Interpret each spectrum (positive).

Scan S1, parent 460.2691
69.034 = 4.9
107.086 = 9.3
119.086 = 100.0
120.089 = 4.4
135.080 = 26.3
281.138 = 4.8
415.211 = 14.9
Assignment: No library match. No confident formula. By mass alone: 135.080 C9H11O+, 119.086 C9H11+, 107.086 C8H11+. Observed at 121 s.

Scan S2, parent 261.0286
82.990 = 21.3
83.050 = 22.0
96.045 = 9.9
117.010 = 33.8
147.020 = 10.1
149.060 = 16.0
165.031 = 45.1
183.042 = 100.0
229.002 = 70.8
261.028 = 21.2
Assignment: Reads as calcium adduct ion (CaC8H13O7+). Observed at 117 s.

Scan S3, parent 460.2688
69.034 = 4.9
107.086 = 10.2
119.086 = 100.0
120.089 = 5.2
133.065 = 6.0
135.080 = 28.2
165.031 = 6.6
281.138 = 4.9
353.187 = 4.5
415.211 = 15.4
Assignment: Likely formula C26H34O6 ([M+NH4]+, ion C26H38NO6+). A better scan would help confirm this. Observed at 147 s.
Peak assignments: 69.034 C4H5O+ | 107.086 C8H11+ | 119.086 C9H11+ | 133.065 C9H9O+ | 135.080 C9H11O+ | 415.211 C24H31O6+

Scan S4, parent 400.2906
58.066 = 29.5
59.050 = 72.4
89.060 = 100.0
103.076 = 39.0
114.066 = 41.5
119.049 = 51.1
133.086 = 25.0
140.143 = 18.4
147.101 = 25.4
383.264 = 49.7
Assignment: Tentative composition C18H42NO8+. Likely class: Organooxygen compounds. Observed at 102 s.
Peak assignments: 59.050 C3H7O+ | 89.060 C4H9O2+ | 103.076 C5H11O2+ | 119.049 C8H7O+ | 133.086 C6H13O3+ | 147.101 C7H15O3+

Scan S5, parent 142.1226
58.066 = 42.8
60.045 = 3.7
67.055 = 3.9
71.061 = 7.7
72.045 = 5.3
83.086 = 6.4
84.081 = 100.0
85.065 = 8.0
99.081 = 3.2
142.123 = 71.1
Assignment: Likely formula C8H15NO ([M+H]+, ion C8H16NO+). Observed at 120 s.
Peak assignments: 58.066 C3H8N+ | 72.045 C3H6NO+ | 83.086 C6H11+ | 84.081 C5H10N+ | 85.065 C5H9O+ | 142.123 precursor

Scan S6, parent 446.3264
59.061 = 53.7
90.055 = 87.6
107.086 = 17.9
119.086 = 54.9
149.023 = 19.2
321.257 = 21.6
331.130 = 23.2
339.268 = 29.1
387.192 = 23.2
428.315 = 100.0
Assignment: Composition C27H44NO4+; not identified further. Observed at 131 s.

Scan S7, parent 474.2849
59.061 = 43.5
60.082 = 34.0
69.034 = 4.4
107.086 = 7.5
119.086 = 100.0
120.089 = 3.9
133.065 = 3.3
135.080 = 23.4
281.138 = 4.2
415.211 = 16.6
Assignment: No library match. No confident formula. By mass alone: 135.080 C9H11O+, 119.086 C9H11+, 107.086 C8H11+. Observed at 138 s.

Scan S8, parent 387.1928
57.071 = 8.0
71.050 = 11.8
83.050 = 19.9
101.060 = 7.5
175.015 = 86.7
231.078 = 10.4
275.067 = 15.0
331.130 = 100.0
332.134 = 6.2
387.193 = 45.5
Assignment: Tentative composition C21H27N2O5+. Observed at 140 s.
Peak assignments: 57.071 C4H9+ | 71.050 C4H7O+ | 83.050 C5H7O+ | 101.060 C5H9O2+ | 231.078 C12H11N2O3+ | 275.067 C13H11N2O5+ | 331.130 C17H19N2O5+ | 387.193 precursor

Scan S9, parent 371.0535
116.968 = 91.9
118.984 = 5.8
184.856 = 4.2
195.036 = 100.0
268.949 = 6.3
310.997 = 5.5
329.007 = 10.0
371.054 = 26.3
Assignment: Reads as metal adduct ion. Observed at 126 s.

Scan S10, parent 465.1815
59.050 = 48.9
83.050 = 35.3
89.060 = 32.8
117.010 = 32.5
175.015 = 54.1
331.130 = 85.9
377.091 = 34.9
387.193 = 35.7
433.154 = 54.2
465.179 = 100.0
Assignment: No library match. No confident formula. By mass alone: 89.060 C4H9O2+, 83.050 C5H7O+. Possible markers: 89.060 (polyethylene glycol unit). Observed at 138 s.

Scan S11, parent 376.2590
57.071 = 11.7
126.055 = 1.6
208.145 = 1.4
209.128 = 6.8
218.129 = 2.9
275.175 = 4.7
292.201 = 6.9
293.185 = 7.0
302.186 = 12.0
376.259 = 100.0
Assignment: Composition C21H34N3O3+; not identified further. Observed at 123 s.

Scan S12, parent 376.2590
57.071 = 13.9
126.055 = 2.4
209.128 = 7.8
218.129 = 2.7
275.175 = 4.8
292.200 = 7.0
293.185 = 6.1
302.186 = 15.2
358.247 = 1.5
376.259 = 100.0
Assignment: Composition C21H34N3O3+; not identified further. Likely class: Benzene and substituted derivatives. Observed at 133 s.
Peak assignments: 57.071 C4H9+ | 126.055 C6H8NO2+ | 209.128 C11H17N2O2+ | 218.129 C12H16N3O+ | 275.175 C16H23N2O2+ | 376.259 precursor

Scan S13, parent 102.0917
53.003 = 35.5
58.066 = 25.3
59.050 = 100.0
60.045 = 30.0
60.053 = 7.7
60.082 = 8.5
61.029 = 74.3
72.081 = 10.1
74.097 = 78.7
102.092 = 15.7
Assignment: Tentative composition C5H12NO+. Observed at 147 s.
Peak assignments: 58.066 C3H8N+ | 59.050 C3H7O+ | 60.045 C2H6NO+ | 60.082 C3H10N+ | 72.081 C4H10N+ | 74.097 C4H12N+ | 102.092 precursor

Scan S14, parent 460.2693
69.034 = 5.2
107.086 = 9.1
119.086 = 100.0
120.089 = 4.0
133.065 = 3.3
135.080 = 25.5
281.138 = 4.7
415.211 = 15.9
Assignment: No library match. Formula candidates: C26H38NO6+ 0.87. Assuming C26H38NO6+: fragment formulas: 281.138 C15H21O5+, 135.080 C9H11O+, 119.086 C9H11+, 107.086 C8H11+, 69.034 C4H5O+. Observed at 138 s.

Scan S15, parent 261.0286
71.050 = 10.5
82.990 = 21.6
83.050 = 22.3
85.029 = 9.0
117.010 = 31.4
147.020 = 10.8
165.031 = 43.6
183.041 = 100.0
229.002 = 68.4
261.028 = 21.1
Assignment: Reads as calcium adduct ion (CaC8H13O7+). Observed at 107 s.

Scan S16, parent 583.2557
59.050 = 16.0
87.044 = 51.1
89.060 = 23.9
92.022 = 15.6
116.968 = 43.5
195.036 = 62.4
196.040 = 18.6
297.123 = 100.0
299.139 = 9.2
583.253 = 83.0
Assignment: Tentative composition C33H35N4O6+. Observed at 138 s.
Peak assignments: 59.050 C3H7O+ | 87.044 C4H7O2+ | 299.139 C17H19N2O3+ | 583.253 precursor

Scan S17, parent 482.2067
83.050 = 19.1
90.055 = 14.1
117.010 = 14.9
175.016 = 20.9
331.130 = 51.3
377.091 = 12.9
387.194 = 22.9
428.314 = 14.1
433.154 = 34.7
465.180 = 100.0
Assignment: Tentative composition C20H38NO8P2+. Observed at 138 s.

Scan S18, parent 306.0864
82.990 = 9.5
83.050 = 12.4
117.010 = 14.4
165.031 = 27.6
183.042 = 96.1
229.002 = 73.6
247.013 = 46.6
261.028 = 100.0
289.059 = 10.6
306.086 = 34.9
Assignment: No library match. No confident formula. Mass differences fit C2H7N to 261.028, C3H9N to 247.013. By mass alone: 83.050 C5H7O+. Observed at 98 s.

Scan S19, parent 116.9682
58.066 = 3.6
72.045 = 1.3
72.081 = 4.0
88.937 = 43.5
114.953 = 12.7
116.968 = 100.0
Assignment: Reads as inorganic or metal-containing ion. Observed at 149 s.

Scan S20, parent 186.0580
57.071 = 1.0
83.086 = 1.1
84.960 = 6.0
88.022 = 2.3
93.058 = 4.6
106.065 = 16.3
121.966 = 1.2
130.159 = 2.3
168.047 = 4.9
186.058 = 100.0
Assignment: Tentative composition C8H12NO2S+. Observed at 135 s.
Peak assignments: 57.071 C4H9+ | 83.086 C6H11+ | 88.022 C3H6NS+ | 93.058 C6H7N+• | 106.065 C7H8N+ | 168.047 C8H10NOS+ | 186.058 precursor

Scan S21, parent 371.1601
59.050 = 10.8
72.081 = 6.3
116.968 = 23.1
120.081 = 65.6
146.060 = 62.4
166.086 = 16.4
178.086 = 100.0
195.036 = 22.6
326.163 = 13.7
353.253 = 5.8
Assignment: Likely COC(=O)NC(Cc1ccccc1)C(=O)NC(Cc1ccccc1)C(=O)O or a close isomer (C20H22N2O5, [M+H]+). Likely class: Carboxylic acids and derivatives. Observed at 113 s.
Peak assignments: 59.050 C3H7O+ | 72.081 C4H10N+ | 120.081 C8H10N+ | 146.060 C9H8NO+ | 166.086 C9H12NO2+ | 178.086 C10H12NO2+ | 326.163 C19H22N2O3+•
Ranked candidates for C20H22N2O5 [M+H]+: COC(=O)NC(Cc1ccccc1)C(=O)NC(Cc1ccccc1)C(=O)O (76%) | not listed (24%)

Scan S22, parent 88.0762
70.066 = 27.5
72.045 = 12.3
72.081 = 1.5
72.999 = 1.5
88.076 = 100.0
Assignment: Likely formula C4H9NO ([M+H]+, ion C4H10NO+). Observed at 144 s.
Peak assignments: 70.066 C4H8N+ | 72.045 C3H6NO+ | 88.076 precursor

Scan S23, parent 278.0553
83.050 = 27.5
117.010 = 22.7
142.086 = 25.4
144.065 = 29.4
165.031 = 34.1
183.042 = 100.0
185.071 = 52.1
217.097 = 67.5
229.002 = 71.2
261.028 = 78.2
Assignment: Reads as calcium adduct ion (CaC9H15N2O4Na+). Observed at 109 s.

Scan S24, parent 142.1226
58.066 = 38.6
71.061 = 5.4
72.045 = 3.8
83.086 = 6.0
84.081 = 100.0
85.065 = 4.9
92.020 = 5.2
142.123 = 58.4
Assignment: Likely formula C8H15NO ([M+H]+, ion C8H16NO+). Observed at 136 s.
Peak assignments: 58.066 C3H8N+ | 83.086 C6H11+ | 84.081 C5H10N+ | 85.065 C5H9O+ | 142.123 precursor

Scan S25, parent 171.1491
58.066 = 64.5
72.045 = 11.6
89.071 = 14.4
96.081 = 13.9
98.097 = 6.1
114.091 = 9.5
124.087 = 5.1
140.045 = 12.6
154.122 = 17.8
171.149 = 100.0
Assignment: Likely formula C9H18N2O ([M+H]+, ion C9H19N2O+). Observed at 101 s.
Peak assignments: 58.066 C3H8N+ | 72.045 C3H6NO+ | 89.071 C3H9N2O+ | 96.081 C6H10N+ | 98.097 C6H12N+ | 114.091 C6H12NO+ | 154.122 C9H16NO+ | 171.149 precursor
Ranked candidates for C9H18N2O [M+H]+: 6-amino-N-cyclopropylhexanamide, NCCCCCC(=O)NC1CC1 (11%) | not listed (89%)

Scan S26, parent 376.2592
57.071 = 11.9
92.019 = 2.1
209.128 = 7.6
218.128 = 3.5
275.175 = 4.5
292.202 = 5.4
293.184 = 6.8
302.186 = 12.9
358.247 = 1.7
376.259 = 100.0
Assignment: Composition C21H34N3O3+; not identified further. Observed at 142 s.

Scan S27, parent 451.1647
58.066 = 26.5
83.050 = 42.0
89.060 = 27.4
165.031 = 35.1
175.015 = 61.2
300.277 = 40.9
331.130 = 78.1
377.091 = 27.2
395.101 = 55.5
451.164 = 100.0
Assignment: Tentative composition C19H33O8P2+. Observed at 102 s.

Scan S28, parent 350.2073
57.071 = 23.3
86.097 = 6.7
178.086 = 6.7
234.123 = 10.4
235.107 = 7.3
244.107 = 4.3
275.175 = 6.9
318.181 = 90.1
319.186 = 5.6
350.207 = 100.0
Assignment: Likely formula C18H27N3O4 ([M+H]+, ion C18H28N3O4+). Observed at 118 s.

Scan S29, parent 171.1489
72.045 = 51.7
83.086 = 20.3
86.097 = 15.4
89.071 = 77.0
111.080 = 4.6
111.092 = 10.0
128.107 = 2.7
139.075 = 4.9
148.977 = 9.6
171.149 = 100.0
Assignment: Likely formula C9H18N2O ([M+H]+, ion C9H19N2O+). Observed at 122 s.
Peak assignments: 72.045 C3H6NO+ | 83.086 C6H11+ | 86.097 C5H12N+ | 89.071 C3H9N2O+ | 111.080 C7H11O+ | 111.092 C6H11N2+ | 171.149 precursor
Ranked candidates for C9H18N2O [M+H]+: 3-Cyclohexyl-1,1-dimethylurea, CN(C)C(=O)NC1CCCCC1 (28%) | not listed (72%)

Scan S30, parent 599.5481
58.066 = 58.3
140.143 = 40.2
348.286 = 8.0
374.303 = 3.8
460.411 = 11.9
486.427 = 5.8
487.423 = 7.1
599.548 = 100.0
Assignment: Tentative composition C35H67N8+. Observed at 107 s.
Peak assignments: 58.066 C3H8N+ | 140.143 C9H18N+ | 374.303 C20H36N7+ | 487.423 C27H51N8+ | 599.548 precursor
Ranked candidates for C35H66N8 [M+H]+: CC(C)(C)CC(C)(C)Nc1nc2nc(n1)N(C1CC(C)(C)NC(C)(C)C1)CCCCCCN2C1CC(C)(C)NC(C)(C)C1 (16%) | Cc1nc(NC2CCCCC2)nc(N(CCCCCCN(C)C2CC(C)(C)NC(C)(C)C2)C2CC(C)(C)NC(C)(C)C2)n1 (10%) | not listed (74%)

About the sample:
Organism: Homo sapiens
MS platform: Q-Exactive MS
Study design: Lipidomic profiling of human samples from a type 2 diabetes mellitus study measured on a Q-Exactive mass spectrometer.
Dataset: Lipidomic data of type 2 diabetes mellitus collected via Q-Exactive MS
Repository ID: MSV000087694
